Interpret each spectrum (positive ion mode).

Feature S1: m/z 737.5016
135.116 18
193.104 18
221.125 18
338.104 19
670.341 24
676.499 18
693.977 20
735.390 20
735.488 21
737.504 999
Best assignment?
Tentative composition C36H74NaO13+. This ion alone may not settle the call. RT = 332 s

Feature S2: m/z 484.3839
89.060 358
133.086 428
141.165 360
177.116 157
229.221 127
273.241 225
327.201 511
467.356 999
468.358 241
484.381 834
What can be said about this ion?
Tentative composition C24H54NO8+. A better scan would help confirm this. RT = 353 s.
Chance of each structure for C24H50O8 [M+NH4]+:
CCCCCCCCCCOCCOCCOCCOCCOCCOCCOCCO (0.24)
something else (0.76)
Fragment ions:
484.381 = C24H54NO8+ (precursor)
467.356 = C24H51O8+ (NH3 lost)
327.201 = C14H31O8+
133.086 = C6H13O3+
89.060 = C4H9O2+

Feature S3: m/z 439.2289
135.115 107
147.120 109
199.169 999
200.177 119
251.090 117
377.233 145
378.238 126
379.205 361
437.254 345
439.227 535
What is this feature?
Tentative composition C21H36NaO8+. A better scan would help confirm this. RT = 338 s.
Fragment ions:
439.227 = C21H36NaO8+ (precursor)
251.090 = C11H16NaO5+
199.169 = C12H23O2+

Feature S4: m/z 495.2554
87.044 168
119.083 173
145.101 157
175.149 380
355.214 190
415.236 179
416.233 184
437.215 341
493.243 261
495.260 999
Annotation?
Low-mass fragments fit 145.101 C11H13+, 87.044 C4H7O2+. RT = 318 s

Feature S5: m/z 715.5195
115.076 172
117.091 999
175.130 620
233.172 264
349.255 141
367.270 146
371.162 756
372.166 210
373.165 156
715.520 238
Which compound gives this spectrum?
Ion formula C36H75O13+; adduct and structure open. RT = 332 s

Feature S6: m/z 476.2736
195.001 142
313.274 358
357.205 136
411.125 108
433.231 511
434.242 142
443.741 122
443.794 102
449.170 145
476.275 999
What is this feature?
Ion formula C21H44NNaO7P+; adduct and structure open. A better scan would help confirm this. RT = 347 s

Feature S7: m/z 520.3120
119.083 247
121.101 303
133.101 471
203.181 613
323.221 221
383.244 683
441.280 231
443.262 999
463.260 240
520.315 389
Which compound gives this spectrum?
Ion formula C25H46NO10+; adduct and structure open. A better scan would help confirm this. RT = 350 s

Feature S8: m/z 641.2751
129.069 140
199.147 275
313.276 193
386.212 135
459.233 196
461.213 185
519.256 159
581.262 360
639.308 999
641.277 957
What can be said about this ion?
Neutral losses: C6H12O6 to 461.213. RT = 317 s

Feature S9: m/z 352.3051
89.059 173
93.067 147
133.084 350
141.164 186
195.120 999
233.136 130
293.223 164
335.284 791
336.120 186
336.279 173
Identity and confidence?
Ion C18H42NO5+, likely [M+NH4]+ of C18H38O5; structure open. Some main peaks are unassigned, so the spectrum may be mixed. RT = 350 s

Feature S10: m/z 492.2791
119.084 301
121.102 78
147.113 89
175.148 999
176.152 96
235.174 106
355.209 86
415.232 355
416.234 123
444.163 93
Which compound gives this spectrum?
Ion C23H42NO10+, likely [M+NH4]+ of C23H38O10; structure open. A better scan would help confirm this. RT = 327 s.
Fragment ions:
415.232 = C21H35O8+ (C2H7NO2 lost)
355.209 = C19H31O6+
175.148 = C13H19+
121.102 = C9H13+

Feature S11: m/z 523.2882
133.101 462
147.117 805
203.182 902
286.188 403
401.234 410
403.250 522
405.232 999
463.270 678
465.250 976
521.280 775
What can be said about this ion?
Low-mass fragments fit 147.117 C11H15+, 133.101 C10H13+. RT = 347 s

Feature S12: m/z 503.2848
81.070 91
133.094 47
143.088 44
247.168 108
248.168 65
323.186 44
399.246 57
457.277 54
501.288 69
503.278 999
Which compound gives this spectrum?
Neutral losses: CH2O2 to 457.277. Low-mass fragments fit 81.070 C6H9+. RT = 320 s

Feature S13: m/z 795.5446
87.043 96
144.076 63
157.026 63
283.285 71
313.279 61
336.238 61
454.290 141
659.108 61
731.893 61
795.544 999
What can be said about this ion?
Tentative composition C39H80NaO14+. This ion alone may not settle the call. RT = 347 s

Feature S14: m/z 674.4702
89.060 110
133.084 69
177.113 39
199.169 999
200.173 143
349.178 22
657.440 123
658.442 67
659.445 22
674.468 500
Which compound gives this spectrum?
[M+NH4]+ of C32H64O13, probably CCCCCCCCCC(=O)OCCOCCOCCOCCOCCOCCOCCOCCOCCOCCOCCO. Likely class: Fatty Acyls. RT = 337 s.
Chance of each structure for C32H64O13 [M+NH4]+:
CCCCCCCCCC(=O)OCCOCCOCCOCCOCCOCCOCCOCCOCCOCCOCCO (0.76)
something else (0.24)
Fragment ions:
674.468 = C32H68NO13+ (precursor)
657.440 = C32H65O13+ (NH3 lost)
199.169 = C12H23O2+ from *CCOC(=O)CCCCCCCCC
89.060 = C4H9O2+ from *CCOCCO

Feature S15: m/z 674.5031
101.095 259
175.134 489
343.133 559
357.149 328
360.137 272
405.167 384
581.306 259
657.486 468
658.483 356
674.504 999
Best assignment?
Ion formula C33H72NO12+; adduct and structure open. A better scan would help confirm this. RT = 316 s

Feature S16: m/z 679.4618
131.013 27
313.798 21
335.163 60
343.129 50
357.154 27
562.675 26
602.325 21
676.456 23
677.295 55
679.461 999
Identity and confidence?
Tentative composition C33H68NaO12+. This ion alone may not settle the call. RT = 315 s

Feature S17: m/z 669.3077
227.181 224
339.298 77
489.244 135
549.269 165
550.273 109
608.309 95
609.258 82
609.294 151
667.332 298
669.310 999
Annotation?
Tentative composition C31H50NaO14+. A better scan would help confirm this. RT = 343 s

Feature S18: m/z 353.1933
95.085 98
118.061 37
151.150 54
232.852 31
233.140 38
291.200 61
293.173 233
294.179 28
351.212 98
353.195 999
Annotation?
Tentative composition C17H30NaO6+. RT = 333 s

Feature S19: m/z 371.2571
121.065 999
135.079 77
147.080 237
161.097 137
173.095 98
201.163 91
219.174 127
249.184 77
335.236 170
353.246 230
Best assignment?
[M+H]+ of C24H34O3; best candidate, uncertain: 3-Oxochola-1,4-dien-24-oic Acid, CC(CCC(=O)O)C1CCC2C3CCC4=CC(=O)C=CC4(C)C3CCC12C. Likely class: Steroids and steroid derivatives. RT = 337 s.
Chance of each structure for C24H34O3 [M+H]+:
3-Oxochola-1,4-dien-24-oic Acid, CC(CCC(=O)O)C1CCC2C3CCC4=CC(=O)C=CC4(C)C3CCC12C (0.63)
something else (0.37)
Fragment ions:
353.246 = C24H33O2+ (H2O lost)
335.236 = C24H31O+ (2 H2O lost)
249.184 = C16H25O2+
219.174 = C15H23O+
201.163 = C15H21+
173.095 = C12H13O+
161.097 = C11H13O+
147.080 = C10H11O+
121.065 = C8H9O+

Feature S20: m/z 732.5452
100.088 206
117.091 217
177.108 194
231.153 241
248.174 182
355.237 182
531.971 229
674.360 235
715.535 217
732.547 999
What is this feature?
Tentative composition C36H78NO13+. A better scan would help confirm this. Some main peaks are unassigned, so the spectrum may be mixed. RT = 331 s

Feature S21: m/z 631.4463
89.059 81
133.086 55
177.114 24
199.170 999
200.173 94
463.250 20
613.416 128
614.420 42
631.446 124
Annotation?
Low-mass fragments fit 133.086 C6H13O3+, 89.059 C4H9O2+. RT = 337 s

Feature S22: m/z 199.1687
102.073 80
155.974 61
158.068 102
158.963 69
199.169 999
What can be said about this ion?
Ion C12H23O2+, likely [M+H]+ of C12H22O2; structure open. RT = 334 s

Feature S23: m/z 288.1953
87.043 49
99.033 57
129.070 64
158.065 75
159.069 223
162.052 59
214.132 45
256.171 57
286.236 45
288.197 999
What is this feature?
Tentative composition C18H26NO2+. A better scan would help confirm this. RT = 320 s

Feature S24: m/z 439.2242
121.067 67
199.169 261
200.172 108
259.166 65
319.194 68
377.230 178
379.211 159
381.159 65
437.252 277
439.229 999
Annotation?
Unknown. RT = 339 s

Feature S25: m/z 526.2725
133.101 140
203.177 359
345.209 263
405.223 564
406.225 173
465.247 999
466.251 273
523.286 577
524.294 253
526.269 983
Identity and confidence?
Low-mass fragments fit 133.101 C10H13+. RT = 349 s

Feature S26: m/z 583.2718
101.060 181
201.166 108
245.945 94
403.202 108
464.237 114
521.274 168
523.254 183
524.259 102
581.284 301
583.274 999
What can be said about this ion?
Tentative composition C29H43O12+. A better scan would help confirm this. RT = 327 s

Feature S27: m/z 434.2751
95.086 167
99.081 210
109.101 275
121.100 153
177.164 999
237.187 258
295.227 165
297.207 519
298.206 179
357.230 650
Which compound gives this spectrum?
Tentative composition C21H40NO8+. RT = 342 s.
Fragment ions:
297.207 = C17H29O4+
295.227 = C18H31O3+
177.164 = C13H21+
121.100 = C9H13+
109.101 = C8H13+
99.081 = C6H11O+
95.086 = C7H11+

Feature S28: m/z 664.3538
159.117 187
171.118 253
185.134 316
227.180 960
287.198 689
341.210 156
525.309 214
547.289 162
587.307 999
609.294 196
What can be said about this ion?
Tentative composition C39H46N5O5+. A better scan would help confirm this. RT = 345 s.
Fragment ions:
609.294 = C35H39N5O5+•
587.307 = C33H41N5O5+•
547.289 = C31H39N4O5+
341.210 = C22H29O3+
287.198 = C17H25N3O+•
227.180 = C17H23+
171.118 = C13H15+
159.117 = C12H15+

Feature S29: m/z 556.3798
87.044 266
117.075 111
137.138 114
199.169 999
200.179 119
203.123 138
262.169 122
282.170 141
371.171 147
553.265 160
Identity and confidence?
Low-mass fragments fit 87.044 C4H7O2+. RT = 338 s

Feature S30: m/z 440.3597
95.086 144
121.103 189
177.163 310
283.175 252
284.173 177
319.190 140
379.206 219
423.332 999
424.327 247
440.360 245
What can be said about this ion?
Tentative composition C22H50NO7+. A better scan would help confirm this. RT = 354 s.
Fragment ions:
440.360 = C22H50NO7+ (precursor)
424.327 = C21H46NO7+ (CH4 lost)
423.332 = C22H47O7+ (NH3 lost)
283.175 = C12H27O7+
177.163 = C13H21+
95.086 = C7H11+

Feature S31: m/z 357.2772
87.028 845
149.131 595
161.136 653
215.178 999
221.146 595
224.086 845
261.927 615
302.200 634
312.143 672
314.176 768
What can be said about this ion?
Ion formula C24H37O2+; adduct and structure open. A better scan would help confirm this. RT = 321 s

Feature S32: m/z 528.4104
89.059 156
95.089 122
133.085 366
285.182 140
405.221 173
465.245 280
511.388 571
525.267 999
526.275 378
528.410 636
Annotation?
Tentative composition C26H58NO9+. A better scan would help confirm this. Some main peaks are unassigned, so the spectrum may be mixed. RT = 353 s

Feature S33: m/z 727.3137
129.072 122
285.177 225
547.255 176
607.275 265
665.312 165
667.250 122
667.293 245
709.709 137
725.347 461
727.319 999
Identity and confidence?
Neutral losses: C2H4O2 to 667.293. RT = 325 s

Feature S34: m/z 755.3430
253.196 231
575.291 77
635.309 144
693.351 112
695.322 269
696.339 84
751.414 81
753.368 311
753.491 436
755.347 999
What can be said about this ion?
Neutral losses: C2H4O2 to 695.322. RT = 354 s

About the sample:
Source: Homo sapiens
Mass spectrometer: maXis
Study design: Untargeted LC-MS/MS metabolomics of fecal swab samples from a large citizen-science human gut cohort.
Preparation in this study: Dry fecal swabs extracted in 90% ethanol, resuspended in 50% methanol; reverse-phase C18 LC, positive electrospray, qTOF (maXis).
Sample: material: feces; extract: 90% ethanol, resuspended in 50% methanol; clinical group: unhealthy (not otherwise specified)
Project: AmericanGut3K dataset
